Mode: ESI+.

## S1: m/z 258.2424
strong (>30%): 258.2422 [precursor] 230.2471 [C14H32NO+ (CO lost)]
medium (5-30%): 240.2315 [C15H30NO+ (H2O lost)]
weak (<5%): 190.9617 136.9323 231.2216 233.9865 154.9423 241.2322 172.9548 231.2576 90.0568 228.9778 118.9217 161.0104 86.0610 89.0592 233.8992 233.0708 192.9519 241.1540 246.9758
Result: Best ion formula, uncertain: C15H32NO2+. A better scan would help confirm this. Confidence 0.75. Retention time: 255 s.

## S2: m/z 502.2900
strong (>30%): 502.2913 [precursor] 459.2465 [C21H41NaO7P+ (C2H5N lost)]
medium (5-30%): 441.2348 [C21H39NaO6P+ (C2H7NO lost)] 460.2468 339.2914 475.2143 89.0609 85.1011 [C6H13+] 133.0849 [C6H13O3+] 190.9656 154.9417 499.3840 357.2341 177.1153 500.3841 120.9657 339.2228
weak (<5%): 476.2126 103.0498 144.0795 [C10H10N+] 122.0676 121.0673
Result: Tentatively the lipid LPE 18:1 (C23H46NO7P, [M+Na]+). Confidence 0.67. Retention time: 255 s.

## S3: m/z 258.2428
strong (>30%): 258.2423 [precursor]
medium (5-30%): 230.2471 [C14H32NO+ (CO lost)] 240.2305 [C15H30NO+ (H2O lost)]
weak (<5%): 241.2410 241.1372 86.0603 [C4H8NO+] 137.0609 231.0329 181.1602 221.1940 205.0885 136.9353 202.9977 228.2329 231.2520 213.2375 212.2341 90.0528 177.0845
Result: Best ion formula, uncertain: C15H32NO2+. A better scan would help confirm this. Confidence 0.75. Retention time: 252 s.

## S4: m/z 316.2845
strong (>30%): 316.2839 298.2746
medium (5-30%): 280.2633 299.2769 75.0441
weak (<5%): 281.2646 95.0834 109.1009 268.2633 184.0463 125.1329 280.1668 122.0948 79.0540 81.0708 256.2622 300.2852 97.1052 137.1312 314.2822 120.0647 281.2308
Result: Ion C18H38NO3+, likely [M+H]+ of C18H37NO3; structure open. Retention time: 252 s.

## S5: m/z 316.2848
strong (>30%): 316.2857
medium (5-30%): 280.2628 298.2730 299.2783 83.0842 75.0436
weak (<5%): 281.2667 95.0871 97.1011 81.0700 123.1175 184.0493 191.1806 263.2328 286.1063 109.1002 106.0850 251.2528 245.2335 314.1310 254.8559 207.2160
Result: Neutral losses: H2O to 298.2730, 2 H2O to 280.2628. Ranked ion formulas (unconfirmed): C18H38NO3+, score 0.94. If right, neutral C18H37NO3, [M+H]+. Assuming C18H38NO3+: assigned ions: 298.2730 C18H36NO2+, 280.2628 C18H34NO+, 109.1002 C8H13+, 106.0850 C4H12NO2+, 97.1011 C7H13+, 83.0842 C6H11+, 81.0700 C6H9+, 75.0436 C3H7O2+. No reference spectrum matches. Retention time: 253 s.

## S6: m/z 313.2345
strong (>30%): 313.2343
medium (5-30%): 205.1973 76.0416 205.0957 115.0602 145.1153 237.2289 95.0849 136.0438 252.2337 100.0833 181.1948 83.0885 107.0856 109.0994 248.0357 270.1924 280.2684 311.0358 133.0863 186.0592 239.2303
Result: The ion is C16H34NaO4+. Another ion of the same compound would help confirm this. Retention time: 244 s.

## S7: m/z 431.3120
strong (>30%): 326.2695 106.0493 [C3H8NO3+] 413.3026 145.0599 [C5H9N2O3+] 151.0747 [C9H11O2+] 163.0715 [C5H11N2O4+] 251.2365 [C17H31O+]
medium (5-30%): 395.2901 [C22H39N2O4+ (2 H2O lost)] 280.2639 327.2705 298.2719 [C18H36NO2+] 414.3012 116.0330 [C4H6NO3+] 308.2585 [C19H34NO2+] 146.0648 191.1073 164.0747 252.2390 121.1018 83.0846 [C6H11+] 88.0396 [C3H6NO2+]
weak (<5%): 107.0526
Result: Ion C22H43N2O6+, likely [M+H]+ of C22H42N2O6; structure open. Class: Carboxylic acids and derivatives. Confidence 0.97. Retention time: 253 s.
Candidates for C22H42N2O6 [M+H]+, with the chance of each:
  N-3-hydroxy-13-methyl-hexadecanoyl glycyl-serine, CC(C)CCCCCCCCCCCC(O)CC(=O)NCC(=O)NC(CO)C(=O)O (46%)
  CCCCCCCCCCCCCCC(O)CC(=O)NCC(=O)NC(CO)C(=O)O (in silico) (4%)
  none of these (50%)

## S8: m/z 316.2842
strong (>30%): 316.2841
medium (5-30%): 298.2728 [C18H36NO2+ (H2O lost)] 280.2654 95.0847 [C7H11+]
weak (<5%): 75.0449 90.0566 281.2657 121.1022 299.2809 81.0711 93.0677 83.0854 [C6H11+] 256.2681 262.2531 [C18H32N+ (3 H2O lost)] 121.0655 299.2491 109.1017 [C8H13+] 111.1185 184.0541 123.1215 314.2786 125.1318 [C9H17+]
Result: Ion C18H38NO3+, likely [M+H]+ of C18H37NO3; structure open. Confidence 0.73. Retention time: 251 s.

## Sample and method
Species: Homo sapiens
Acquired on: maXis
Preparation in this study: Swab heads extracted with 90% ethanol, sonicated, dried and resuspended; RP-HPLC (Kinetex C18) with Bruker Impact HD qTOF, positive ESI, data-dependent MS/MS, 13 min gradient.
Sample: extract: 90% ethanol; material: feces (swab extract); method: RP C18 LC-MS/MS positive, maXis qTOF
Project: AMG 500 antibiotics 09222016
